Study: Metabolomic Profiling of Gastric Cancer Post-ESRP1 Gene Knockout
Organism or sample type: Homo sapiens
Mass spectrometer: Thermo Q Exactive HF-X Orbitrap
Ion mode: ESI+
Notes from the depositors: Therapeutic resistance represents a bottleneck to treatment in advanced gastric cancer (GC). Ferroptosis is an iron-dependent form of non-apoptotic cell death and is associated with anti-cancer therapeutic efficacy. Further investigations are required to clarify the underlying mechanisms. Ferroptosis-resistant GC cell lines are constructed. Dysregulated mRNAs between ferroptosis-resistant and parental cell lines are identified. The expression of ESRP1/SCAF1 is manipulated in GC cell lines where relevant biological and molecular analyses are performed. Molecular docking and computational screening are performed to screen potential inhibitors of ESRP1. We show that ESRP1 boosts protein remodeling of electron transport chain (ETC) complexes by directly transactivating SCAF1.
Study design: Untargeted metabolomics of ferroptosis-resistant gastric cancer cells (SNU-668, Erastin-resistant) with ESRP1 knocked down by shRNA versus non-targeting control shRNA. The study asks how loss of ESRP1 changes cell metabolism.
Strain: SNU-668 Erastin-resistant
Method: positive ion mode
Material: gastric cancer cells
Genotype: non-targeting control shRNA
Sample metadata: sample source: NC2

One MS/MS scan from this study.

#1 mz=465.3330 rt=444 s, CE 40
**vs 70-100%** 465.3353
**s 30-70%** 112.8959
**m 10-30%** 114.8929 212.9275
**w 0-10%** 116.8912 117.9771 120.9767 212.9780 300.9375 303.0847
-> Ion formula C26H50KO4+; adduct and structure open. This ion alone may not settle the call.
